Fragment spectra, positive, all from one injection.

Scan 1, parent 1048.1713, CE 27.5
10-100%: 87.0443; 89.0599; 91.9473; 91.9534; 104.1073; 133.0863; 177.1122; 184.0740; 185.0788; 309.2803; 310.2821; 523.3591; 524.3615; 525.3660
Small ions: 104.1073 C5H14NO+, 89.0599 C4H9O2+, 87.0443 C4H7O2+. The spectrum may be mixed. RT 3.4 min.

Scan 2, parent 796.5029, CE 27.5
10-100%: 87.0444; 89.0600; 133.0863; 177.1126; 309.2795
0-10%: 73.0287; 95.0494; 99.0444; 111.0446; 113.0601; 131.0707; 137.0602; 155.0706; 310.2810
Small ions: 89.0600 C4H9O2+, 87.0444 C4H7O2+, 73.0287 C3H5O2+. The spectrum may be mixed. RT 2.9 min.

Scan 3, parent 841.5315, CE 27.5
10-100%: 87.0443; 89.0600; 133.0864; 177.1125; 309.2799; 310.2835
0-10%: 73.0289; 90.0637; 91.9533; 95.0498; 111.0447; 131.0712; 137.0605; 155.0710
Small ions: 89.0600 C4H9O2+, 87.0443 C4H7O2+, 73.0289 C3H5O2+. RT 3.3 min.

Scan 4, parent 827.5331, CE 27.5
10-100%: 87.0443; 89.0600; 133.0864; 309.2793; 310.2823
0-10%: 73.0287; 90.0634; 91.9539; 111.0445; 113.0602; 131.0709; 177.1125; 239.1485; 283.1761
Small ions: 89.0600 C4H9O2+, 87.0443 C4H7O2+, 73.0287 C3H5O2+. RT 3.1 min.

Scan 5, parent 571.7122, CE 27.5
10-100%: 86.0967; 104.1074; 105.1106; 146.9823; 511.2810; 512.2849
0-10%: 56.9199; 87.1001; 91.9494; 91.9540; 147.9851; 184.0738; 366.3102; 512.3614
Small ions: 104.1074 C5H14NO+, 86.0967 C5H12N+. The spectrum may be mixed. RT 3.6 min.

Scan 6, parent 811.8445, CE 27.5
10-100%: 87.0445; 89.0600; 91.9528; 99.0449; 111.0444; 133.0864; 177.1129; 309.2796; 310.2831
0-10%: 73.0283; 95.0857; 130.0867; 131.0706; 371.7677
Small ions: 95.0857 C7H11+, 89.0600 C4H9O2+, 87.0445 C4H7O2+, 73.0283 C3H5O2+. RT 3.4 min.

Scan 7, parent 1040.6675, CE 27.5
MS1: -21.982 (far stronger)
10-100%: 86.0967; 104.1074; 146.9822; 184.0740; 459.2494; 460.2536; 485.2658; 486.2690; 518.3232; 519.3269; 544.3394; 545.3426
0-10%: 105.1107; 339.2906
Small ions: 104.1074 C5H14NO+, 86.0967 C5H12N+. RT 3.1 min.

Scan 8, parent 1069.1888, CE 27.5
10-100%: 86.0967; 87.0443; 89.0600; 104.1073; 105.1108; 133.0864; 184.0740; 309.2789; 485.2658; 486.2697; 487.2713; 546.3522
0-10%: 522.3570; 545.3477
Small ions: 104.1073 C5H14NO+, 89.0600 C4H9O2+, 87.0443 C4H7O2+, 86.0967 C5H12N+. The spectrum may be mixed. RT 3.4 min.

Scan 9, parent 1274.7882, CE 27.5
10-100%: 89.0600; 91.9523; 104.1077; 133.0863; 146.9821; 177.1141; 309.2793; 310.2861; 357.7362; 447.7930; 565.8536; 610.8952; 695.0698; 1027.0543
Small ions: 104.1077 C5H14NO+, 89.0600 C4H9O2+. RT 2.9 min.

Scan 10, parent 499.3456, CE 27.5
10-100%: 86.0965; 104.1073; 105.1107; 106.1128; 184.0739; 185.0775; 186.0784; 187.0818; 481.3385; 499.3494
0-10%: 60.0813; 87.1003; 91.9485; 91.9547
Precursor loses H2O to 481.3385. Small ions: 104.1073 C5H14NO+, 86.0965 C5H12N+. RT 3.3 min.

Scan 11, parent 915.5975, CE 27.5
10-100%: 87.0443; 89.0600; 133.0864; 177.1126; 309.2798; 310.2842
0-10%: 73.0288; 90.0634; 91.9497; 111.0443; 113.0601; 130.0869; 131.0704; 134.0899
Small ions: 89.0600 C4H9O2+, 87.0443 C4H7O2+, 73.0288 C3H5O2+. RT 3.3 min.

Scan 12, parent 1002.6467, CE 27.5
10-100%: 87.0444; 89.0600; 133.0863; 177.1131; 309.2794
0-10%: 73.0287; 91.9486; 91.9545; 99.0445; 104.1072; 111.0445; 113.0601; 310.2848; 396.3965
Small ions: 104.1072 C5H14NO+, 89.0600 C4H9O2+, 87.0444 C4H7O2+, 73.0287 C3H5O2+. RT 3.2 min.

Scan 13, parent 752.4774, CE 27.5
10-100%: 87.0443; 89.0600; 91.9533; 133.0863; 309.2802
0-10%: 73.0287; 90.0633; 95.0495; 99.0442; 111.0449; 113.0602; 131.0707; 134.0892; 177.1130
Small ions: 89.0600 C4H9O2+, 87.0443 C4H7O2+, 73.0287 C3H5O2+. Tentative formulas, best first: C37H70NO14+ (85% of fragment height). RT 3.4 min.

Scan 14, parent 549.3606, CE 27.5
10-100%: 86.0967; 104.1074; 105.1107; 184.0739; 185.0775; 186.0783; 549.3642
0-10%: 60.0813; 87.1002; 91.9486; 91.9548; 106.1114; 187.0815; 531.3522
Small ions: 104.1074 C5H14NO+, 86.0967 C5H12N+. RT 3.2 min.

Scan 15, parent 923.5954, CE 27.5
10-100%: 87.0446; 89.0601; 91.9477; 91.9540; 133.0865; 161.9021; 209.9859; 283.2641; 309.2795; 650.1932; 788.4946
Small ions: 89.0601 C4H9O2+, 87.0446 C4H7O2+. RT 3.5 min.

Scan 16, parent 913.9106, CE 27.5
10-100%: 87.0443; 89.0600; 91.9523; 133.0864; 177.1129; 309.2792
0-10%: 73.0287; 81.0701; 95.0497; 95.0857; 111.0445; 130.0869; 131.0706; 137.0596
Small ions: 95.0857 C7H11+, 89.0600 C4H9O2+, 87.0443 C4H7O2+, 81.0701 C6H9+, 73.0287 C3H5O2+. The spectrum may be mixed. RT 3.3 min.

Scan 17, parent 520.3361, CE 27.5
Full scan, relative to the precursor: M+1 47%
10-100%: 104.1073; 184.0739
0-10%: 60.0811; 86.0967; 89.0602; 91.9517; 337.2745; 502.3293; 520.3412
Tentatively the lipid LPC 18:2 (C26H50NO7P, [M+H]+). RT 3.3 min.
Annotated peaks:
- 86.0967: C5H12N+
- 104.1073: C5H14NO+
- 184.0739: C5H15NO4P+
- 502.3293: C26H49NO6P+ (H2O lost)
- 520.3412: precursor

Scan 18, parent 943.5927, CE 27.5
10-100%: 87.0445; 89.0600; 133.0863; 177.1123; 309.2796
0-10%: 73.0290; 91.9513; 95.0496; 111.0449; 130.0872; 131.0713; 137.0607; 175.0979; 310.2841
Small ions: 89.0600 C4H9O2+, 87.0445 C4H7O2+, 73.0290 C3H5O2+. RT 3.2 min.

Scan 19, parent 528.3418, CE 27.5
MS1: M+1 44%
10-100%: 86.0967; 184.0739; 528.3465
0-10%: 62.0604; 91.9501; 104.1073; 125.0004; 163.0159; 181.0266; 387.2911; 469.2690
Small ions: 86.0967 C5H12N+. Tentative formulas, best first: C28H51NO6P+ (95% of fragment height); C26H52NNaO6P+ (95% of fragment height). RT 3.0 min.

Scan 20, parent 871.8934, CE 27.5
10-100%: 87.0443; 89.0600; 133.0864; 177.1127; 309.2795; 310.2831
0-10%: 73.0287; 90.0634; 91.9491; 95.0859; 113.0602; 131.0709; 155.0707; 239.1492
Small ions: 89.0600 C4H9O2+, 87.0443 C4H7O2+, 73.0287 C3H5O2+. RT 3.2 min.

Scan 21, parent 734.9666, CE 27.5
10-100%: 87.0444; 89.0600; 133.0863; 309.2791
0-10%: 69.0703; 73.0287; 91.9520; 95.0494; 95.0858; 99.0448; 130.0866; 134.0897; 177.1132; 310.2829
Small ions: 95.0858 C7H11+, 89.0600 C4H9O2+, 87.0444 C4H7O2+, 73.0287 C3H5O2+, 69.0703 C5H9+. RT 3.0 min.

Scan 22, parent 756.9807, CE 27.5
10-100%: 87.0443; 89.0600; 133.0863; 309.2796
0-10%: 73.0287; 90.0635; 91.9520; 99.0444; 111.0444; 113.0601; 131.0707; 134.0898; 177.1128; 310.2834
Small ions: 89.0600 C4H9O2+, 87.0443 C4H7O2+, 73.0287 C3H5O2+. The spectrum may be mixed. RT 2.9 min.

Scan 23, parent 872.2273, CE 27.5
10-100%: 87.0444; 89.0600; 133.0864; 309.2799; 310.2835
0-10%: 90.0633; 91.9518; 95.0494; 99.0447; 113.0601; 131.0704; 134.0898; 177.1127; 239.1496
Small ions: 89.0600 C4H9O2+, 87.0444 C4H7O2+. The spectrum may be mixed. RT 3.2 min.

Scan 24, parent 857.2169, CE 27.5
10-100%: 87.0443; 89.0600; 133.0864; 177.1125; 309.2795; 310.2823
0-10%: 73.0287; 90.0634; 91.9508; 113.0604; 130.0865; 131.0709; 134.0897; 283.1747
Small ions: 89.0600 C4H9O2+, 87.0443 C4H7O2+, 73.0287 C3H5O2+. RT 3.1 min.

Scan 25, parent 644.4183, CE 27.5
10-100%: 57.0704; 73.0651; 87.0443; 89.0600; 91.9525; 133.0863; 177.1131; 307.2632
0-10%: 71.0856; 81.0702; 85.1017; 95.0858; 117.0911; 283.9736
Small ions: 95.0858 C7H11+, 89.0600 C4H9O2+, 87.0443 C4H7O2+, 85.1017 C6H13+, 81.0702 C6H9+, 71.0856 C5H11+, 57.0704 C4H9+. Tentative formulas, best first: C30H62NO13+ (75% of fragment height). RT 3.1 min.

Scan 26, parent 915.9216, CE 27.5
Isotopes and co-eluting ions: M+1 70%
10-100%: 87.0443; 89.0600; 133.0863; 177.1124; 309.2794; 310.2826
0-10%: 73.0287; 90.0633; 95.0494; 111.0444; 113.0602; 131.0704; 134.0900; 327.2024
Small ions: 89.0600 C4H9O2+, 87.0443 C4H7O2+, 73.0287 C3H5O2+. RT 3.1 min.

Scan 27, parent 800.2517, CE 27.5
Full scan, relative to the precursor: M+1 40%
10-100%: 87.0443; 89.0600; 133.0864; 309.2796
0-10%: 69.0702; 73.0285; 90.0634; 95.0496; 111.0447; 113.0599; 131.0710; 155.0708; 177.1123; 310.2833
Small ions: 89.0600 C4H9O2+, 87.0443 C4H7O2+, 73.0285 C3H5O2+. RT 3.0 min.

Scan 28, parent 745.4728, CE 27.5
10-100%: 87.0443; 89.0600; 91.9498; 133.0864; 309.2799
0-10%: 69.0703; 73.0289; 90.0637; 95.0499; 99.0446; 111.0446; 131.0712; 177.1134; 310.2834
Small ions: 89.0600 C4H9O2+, 87.0443 C4H7O2+, 73.0289 C3H5O2+. Tentative formulas, best first: C39H69O13+ (82% of fragment height). RT 3.1 min.

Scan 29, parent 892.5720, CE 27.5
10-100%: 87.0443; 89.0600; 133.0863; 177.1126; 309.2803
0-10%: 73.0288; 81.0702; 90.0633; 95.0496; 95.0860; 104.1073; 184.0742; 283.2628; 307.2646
Small ions: 104.1073 C5H14NO+, 95.0860 C7H11+, 89.0600 C4H9O2+, 87.0443 C4H7O2+, 81.0702 C6H9+, 73.0288 C3H5O2+. RT 2.9 min.

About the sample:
Source: Mus musculus
MS platform: Thermo Q Exactive Orbitrap
Study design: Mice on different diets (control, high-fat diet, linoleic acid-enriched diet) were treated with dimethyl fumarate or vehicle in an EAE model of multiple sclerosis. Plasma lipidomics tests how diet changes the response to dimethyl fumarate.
Medium: linoleic acid-enriched diet
Material: blood plasma
Treatment: vehicle
Run details: chromatography: Reversed phase; Thermo Acclaim C30 (150 x 2.1mm,3um); sample source: Plasma
Dataset: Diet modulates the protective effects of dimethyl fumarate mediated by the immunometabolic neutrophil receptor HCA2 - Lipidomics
